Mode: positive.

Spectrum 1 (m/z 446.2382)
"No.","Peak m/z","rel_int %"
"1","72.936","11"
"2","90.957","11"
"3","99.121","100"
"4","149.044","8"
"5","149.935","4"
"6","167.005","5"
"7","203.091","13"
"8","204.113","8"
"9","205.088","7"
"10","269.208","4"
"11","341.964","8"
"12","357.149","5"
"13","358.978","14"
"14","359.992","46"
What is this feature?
Best ion formula, uncertain: C21H36NO9+. A better scan would help confirm this. Some main peaks are unassigned, so the spectrum may be mixed. Eluted at 25.2 min.

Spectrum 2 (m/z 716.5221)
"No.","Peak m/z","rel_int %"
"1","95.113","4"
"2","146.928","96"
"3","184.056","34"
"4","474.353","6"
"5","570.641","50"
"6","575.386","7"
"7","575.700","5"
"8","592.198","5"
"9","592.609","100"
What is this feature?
Composition C39H75NO8P+; not identified further. A better scan would help confirm this. Some main peaks are unassigned, so the spectrum may be mixed. Eluted at 25.2 min.

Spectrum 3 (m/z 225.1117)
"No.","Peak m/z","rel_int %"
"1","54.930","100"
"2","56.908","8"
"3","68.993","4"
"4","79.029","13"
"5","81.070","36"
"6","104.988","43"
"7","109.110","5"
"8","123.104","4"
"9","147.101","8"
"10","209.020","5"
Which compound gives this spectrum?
Best ion formula, uncertain: C12H17O4+. A better scan would help confirm this. Eluted at 25.2 min.

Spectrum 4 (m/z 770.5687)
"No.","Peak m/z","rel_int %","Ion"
"1","86.107","4",""
"2","146.955","27",""
"3","184.112","100","C13H14N+"
"4","185.104","15",""
"5","625.570","12",""
"6","647.552","75","C41H76O3P+ (loss of C2H5NO5)"
What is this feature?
Best ion formula, uncertain: C43H81NO8P+. Likely class: Glycerophospholipids. Estimated probability 0.74. Eluted at 25.2 min.

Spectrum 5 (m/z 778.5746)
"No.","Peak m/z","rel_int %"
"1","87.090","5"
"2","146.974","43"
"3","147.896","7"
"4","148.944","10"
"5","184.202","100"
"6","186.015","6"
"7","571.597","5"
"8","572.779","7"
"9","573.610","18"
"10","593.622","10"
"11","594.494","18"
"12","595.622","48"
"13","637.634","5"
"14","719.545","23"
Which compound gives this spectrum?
Best ion formula, uncertain: C45H81NO7P+. Some main peaks are unassigned, so the spectrum may be mixed. Eluted at 25.2 min.

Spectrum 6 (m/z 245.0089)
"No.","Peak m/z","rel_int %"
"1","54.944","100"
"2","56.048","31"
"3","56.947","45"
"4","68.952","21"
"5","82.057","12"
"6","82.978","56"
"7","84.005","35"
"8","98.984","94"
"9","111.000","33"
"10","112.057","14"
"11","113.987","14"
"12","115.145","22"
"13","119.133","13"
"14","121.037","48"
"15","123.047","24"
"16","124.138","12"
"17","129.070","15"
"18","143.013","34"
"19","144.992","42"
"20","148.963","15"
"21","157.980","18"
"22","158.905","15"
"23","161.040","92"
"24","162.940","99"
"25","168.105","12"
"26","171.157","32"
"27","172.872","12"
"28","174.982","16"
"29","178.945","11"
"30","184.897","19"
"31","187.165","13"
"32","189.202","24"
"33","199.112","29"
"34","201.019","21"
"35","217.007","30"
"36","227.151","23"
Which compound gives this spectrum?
Mass differences fit CO2 to 201.019. No confident formula. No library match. Eluted at 25.2 min.

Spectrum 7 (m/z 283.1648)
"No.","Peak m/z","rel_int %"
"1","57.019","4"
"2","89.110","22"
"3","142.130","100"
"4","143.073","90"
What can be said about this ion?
Best ion formula, uncertain: C14H23N2O4+. A better scan would help confirm this. Some main peaks are unassigned, so the spectrum may be mixed. Eluted at 25.2 min.

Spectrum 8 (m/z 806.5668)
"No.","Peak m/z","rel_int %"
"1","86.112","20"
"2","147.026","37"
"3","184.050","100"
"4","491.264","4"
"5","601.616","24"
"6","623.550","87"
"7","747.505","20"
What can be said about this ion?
Best ion formula, uncertain: C46H81NO8P+. A better scan would help confirm this. Eluted at 25.2 min.

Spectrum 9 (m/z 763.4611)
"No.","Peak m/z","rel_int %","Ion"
"1","86.113","10",""
"2","146.970","9",""
"3","184.051","100","C12H8O2+•"
"4","286.263","58",""
"5","287.309","82",""
"6","511.524","13",""
"7","570.727","9",""
"8","592.461","18",""
"9","623.470","21",""
"10","716.368","10",""
"11","716.709","8",""
"12","747.384","34",""
Which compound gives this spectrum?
Best ion formula, uncertain: C40H68NaO12+. Estimated probability 0.69. Eluted at 25.3 min.

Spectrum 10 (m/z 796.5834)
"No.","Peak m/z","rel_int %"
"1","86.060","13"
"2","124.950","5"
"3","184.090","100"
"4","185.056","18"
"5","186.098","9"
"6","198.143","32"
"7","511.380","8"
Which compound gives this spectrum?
Composition C45H83NO8P+; not identified further. A better scan would help confirm this. Eluted at 25.3 min.

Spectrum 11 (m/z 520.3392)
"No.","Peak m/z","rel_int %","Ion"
"1","86.100","4",""
"2","104.081","49",""
"3","184.028","100","C8H9O3P+•"
"4","264.247","9",""
"5","502.396","12",""
What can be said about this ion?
Composition C26H51NO7P+; not identified further. A better scan would help confirm this. Estimated probability 0.91. Eluted at 25.3 min.

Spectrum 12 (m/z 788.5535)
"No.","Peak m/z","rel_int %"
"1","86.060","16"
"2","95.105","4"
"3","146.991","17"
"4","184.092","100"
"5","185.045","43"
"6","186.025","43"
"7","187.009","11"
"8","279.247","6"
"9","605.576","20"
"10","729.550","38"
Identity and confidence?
Best ion formula, uncertain: C44H80NNaO7P+. A better scan would help confirm this. Eluted at 25.3 min.

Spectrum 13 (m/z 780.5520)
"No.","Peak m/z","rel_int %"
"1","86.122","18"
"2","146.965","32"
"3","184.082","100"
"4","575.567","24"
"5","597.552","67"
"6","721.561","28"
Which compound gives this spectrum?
Best ion formula, uncertain: C42H80NNaO8P+. A better scan would help confirm this. Eluted at 25.3 min.

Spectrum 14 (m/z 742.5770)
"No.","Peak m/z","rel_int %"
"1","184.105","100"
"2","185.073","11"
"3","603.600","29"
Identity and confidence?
Best ion formula, uncertain: C42H81NO7P+. A better scan would help confirm this. Some main peaks are unassigned, so the spectrum may be mixed. Eluted at 25.4 min.

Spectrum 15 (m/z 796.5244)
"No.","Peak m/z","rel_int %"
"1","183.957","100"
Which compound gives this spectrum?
Best ion formula, uncertain: C45H76NNaO7P+. Another ion of the same compound would help confirm this. Eluted at 25.4 min.

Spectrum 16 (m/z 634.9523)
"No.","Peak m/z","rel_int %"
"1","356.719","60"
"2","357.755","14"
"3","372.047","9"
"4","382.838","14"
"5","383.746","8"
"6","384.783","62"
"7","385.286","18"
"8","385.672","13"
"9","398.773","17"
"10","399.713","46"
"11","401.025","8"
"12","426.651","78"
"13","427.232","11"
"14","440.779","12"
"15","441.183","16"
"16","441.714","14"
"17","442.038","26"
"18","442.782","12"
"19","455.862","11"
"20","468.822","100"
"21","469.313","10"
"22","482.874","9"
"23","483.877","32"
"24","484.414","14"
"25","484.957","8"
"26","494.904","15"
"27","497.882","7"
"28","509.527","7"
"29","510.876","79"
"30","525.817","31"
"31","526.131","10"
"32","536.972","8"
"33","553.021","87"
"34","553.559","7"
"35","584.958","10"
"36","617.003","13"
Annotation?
Likely inorganic or metal-containing ion. Estimated probability 0.65. Eluted at 25.4 min.

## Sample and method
Species: Homo sapiens
Mass spectrometer: Orbitrap Eclipse
Material: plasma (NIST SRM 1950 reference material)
Method: MS/MS in quadrupole linear ion trap
Dataset: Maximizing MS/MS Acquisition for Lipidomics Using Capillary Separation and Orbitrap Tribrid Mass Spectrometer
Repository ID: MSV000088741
